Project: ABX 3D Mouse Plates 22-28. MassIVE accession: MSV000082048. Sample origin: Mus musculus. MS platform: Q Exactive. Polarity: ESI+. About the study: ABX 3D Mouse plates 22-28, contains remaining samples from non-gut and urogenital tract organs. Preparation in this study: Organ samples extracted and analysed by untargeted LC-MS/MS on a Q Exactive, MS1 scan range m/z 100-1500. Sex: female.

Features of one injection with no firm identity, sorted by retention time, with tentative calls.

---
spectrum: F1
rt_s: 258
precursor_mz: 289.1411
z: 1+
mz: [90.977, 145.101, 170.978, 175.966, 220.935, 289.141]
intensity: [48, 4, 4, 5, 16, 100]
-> Tentative composition C15H22NaO4+. This scan alone may not settle the call.

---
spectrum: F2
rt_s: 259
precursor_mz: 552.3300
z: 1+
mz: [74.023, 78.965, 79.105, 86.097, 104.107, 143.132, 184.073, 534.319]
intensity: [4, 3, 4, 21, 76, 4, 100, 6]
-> Tentatively the lipid LPC 18:2;O2 (C26H50NO9P, [M+H]+).
Assigned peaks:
m/z 86.097 C5H12N+
m/z 104.107 C5H14NO+
m/z 184.073 C5H15NO4P+
m/z 534.319 C26H49NO8P+ (H2O lost)

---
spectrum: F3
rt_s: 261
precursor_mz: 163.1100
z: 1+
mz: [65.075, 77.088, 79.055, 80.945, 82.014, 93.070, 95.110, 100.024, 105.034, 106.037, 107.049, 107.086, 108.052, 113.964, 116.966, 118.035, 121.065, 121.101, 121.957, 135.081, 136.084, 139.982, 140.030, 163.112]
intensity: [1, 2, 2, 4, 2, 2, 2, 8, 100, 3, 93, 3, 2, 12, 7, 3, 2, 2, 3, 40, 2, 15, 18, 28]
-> C11H15O+; most likely C11H14O as [M+H]+. No structure assigned.
Assigned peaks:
m/z 105.034 C7H5O+ (C4H10 lost)
m/z 107.049 C7H7O+ (C4H8 lost)
m/z 135.081 C9H11O+ (C2H4 lost)
m/z 163.112 precursor

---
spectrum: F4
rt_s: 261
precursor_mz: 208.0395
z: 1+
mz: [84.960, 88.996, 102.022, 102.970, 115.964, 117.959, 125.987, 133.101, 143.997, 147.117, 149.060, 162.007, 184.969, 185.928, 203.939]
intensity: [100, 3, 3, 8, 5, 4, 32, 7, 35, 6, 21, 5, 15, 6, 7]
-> Likely inorganic or metal-containing ion.

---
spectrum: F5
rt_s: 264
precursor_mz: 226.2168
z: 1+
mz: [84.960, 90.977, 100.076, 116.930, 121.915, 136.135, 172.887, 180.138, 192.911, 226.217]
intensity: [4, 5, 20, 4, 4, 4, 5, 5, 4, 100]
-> Tentative composition C14H28NO+.

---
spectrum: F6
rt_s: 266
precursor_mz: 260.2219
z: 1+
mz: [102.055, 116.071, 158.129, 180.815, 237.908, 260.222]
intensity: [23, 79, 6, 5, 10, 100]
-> C14H30NO3+; most likely C14H29NO3 as [M+H]+. No structure assigned.
Assigned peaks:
m/z 102.055 C4H8NO2+
m/z 116.071 C5H10NO2+
m/z 260.222 precursor

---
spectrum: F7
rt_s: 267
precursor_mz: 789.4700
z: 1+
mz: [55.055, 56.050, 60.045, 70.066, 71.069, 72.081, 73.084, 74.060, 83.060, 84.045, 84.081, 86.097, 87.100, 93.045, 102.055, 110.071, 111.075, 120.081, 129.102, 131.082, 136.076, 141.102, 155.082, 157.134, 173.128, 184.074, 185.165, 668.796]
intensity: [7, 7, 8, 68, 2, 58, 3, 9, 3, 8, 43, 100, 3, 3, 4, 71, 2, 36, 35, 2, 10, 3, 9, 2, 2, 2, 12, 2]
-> Small ions: 155.082 C7H11N2O2+, 136.076 C8H10NO+, 129.102 C6H13N2O+, 120.081 C8H10N+, 110.071 C5H8N3+, 86.097 C5H12N+, 84.081 C5H10N+, 84.045 C4H6NO+, 74.060 C3H8NO+, 72.081 C4H10N+, 70.066 C4H8N+, 60.045 C2H6NO+, 56.050 C3H6N+, 55.055 C4H7+.

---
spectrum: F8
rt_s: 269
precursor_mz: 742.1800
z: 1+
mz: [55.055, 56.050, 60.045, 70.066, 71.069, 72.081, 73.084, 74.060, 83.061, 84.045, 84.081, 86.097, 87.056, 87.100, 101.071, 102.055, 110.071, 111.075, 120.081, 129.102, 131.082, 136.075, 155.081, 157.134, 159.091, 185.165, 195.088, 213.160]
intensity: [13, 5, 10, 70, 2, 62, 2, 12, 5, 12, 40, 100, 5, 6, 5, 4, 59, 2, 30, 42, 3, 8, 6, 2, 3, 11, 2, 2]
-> Small ions: 129.102 C6H13N2O+, 120.081 C8H10N+, 110.071 C5H8N3+, 87.056 C3H7N2O+, 86.097 C5H12N+, 84.081 C5H10N+, 84.045 C4H6NO+, 74.060 C3H8NO+, 72.081 C4H10N+, 70.066 C4H8N+, 60.045 C2H6NO+, 56.050 C3H6N+, 55.055 C4H7+.

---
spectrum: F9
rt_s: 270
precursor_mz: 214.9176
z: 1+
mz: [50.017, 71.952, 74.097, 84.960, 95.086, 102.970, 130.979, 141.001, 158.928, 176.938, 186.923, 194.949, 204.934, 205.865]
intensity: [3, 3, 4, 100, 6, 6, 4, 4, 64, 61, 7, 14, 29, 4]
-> Likely inorganic or metal-containing ion.

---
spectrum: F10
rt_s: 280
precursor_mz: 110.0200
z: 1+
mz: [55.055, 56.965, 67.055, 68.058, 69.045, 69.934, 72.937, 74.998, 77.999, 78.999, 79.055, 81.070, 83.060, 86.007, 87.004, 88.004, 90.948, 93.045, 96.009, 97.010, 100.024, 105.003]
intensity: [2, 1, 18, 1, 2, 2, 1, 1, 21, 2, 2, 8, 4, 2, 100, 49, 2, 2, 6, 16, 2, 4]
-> Reads as magnesium adduct ion (MgC2H4N3O+).

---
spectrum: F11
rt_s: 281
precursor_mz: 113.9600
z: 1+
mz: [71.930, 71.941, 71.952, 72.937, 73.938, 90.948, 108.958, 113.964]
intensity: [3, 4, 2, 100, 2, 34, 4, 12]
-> Likely inorganic or metal-containing ion.

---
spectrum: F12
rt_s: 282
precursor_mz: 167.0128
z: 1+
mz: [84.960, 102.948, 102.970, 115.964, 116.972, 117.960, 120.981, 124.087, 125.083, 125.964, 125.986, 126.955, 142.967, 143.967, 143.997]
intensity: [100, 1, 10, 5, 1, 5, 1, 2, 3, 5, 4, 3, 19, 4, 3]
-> Likely inorganic or metal-containing ion.

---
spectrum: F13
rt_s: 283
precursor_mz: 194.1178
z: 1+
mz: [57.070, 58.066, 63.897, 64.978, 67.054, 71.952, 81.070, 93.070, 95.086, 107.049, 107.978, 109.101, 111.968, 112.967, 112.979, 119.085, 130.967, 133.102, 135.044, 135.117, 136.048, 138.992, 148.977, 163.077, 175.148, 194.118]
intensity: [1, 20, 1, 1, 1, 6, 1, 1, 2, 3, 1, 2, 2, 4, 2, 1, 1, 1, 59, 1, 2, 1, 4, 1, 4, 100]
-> [M]+ of C11H16NO2; best candidate, uncertain: (4-carboxyphenyl)methyl-trimethylazanium, C[N+](C)(C)Cc1ccc(C(=O)O)cc1.
Assigned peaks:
m/z 58.066 C3H8N+
m/z 107.049 C7H7O+ (C4H9NO lost)
m/z 135.044 C8H7O2+ (C3H9N lost)
m/z 194.118 precursor
Ranked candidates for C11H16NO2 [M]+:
(4-carboxyphenyl)methyl-trimethylazanium, C[N+](C)(C)Cc1ccc(C(=O)O)cc1, p=55%
(3-carboxyphenyl)methyl-trimethylazanium, C[N+](C)(C)Cc1cccc(C(=O)O)c1, p=6%
something else, p=39%

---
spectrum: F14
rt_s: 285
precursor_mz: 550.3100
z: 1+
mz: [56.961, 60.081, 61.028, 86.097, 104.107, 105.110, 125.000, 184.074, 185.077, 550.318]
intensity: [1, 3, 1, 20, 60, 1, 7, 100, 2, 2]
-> Small ions: 104.107 C5H14NO+, 86.097 C5H12N+.

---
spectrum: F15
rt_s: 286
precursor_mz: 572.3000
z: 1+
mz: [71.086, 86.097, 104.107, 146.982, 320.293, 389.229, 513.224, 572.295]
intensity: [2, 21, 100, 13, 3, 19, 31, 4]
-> Small ions: 104.107 C5H14NO+, 86.097 C5H12N+.

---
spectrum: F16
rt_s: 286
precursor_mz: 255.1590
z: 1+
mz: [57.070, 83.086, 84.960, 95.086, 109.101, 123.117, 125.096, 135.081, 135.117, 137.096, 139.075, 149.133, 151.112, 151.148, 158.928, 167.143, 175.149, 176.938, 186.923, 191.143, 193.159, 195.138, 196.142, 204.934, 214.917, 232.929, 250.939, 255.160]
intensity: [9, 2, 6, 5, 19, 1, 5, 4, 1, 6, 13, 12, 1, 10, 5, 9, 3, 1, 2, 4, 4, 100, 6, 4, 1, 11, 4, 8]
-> C14H23O4+; most likely C14H22O4 as [M+H]+. No structure assigned.
Assigned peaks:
m/z 57.070 C4H9+
m/z 95.086 C7H11+
m/z 109.101 C8H13+
m/z 125.096 C8H13O+
m/z 137.096 C9H13O+
m/z 139.075 C8H11O2+
m/z 149.133 C11H17+
m/z 151.148 C11H19+
m/z 167.143 C11H19O+ (C3H4O3 lost)
m/z 191.143 C13H19O+ (CH2O2 + H2O lost)
m/z 193.159 C13H21O+ (CH2O3 lost)
m/z 195.138 C12H19O2+ (C2H4O2 lost)
m/z 255.160 precursor

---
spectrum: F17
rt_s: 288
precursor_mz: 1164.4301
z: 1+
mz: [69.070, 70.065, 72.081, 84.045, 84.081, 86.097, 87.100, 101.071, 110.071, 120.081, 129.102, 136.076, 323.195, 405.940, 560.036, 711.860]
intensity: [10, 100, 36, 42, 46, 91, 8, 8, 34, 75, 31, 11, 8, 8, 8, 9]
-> Small ions: 136.076 C8H10NO+, 129.102 C6H13N2O+, 120.081 C8H10N+, 110.071 C5H8N3+, 101.071 C4H9N2O+, 86.097 C5H12N+, 84.081 C5H10N+, 84.045 C4H6NO+, 72.081 C4H10N+, 70.065 C4H8N+, 69.070 C5H9+.

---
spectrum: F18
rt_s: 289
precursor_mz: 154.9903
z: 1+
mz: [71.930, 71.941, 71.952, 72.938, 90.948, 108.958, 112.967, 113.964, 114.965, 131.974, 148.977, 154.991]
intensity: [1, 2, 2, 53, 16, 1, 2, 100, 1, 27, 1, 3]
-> Likely inorganic or metal-containing ion.

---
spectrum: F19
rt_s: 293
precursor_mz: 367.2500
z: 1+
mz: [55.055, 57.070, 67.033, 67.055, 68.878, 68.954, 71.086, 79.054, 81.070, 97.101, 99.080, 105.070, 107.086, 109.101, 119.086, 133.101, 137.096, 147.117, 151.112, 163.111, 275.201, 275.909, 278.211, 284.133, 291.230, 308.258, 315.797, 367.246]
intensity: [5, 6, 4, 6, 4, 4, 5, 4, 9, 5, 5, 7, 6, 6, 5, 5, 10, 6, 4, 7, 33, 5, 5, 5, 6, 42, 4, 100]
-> Small ions: 151.112 C10H15O+, 147.117 C11H15+, 137.096 C9H13O+, 133.101 C10H13+, 119.086 C9H11+, 109.101 C8H13+, 107.086 C8H11+, 105.070 C8H9+, 99.080 C6H11O+, 97.101 C7H13+, 81.070 C6H9+, 79.054 C6H7+, 71.086 C5H11+, 67.055 C5H7+, 57.070 C4H9+, 55.055 C4H7+.
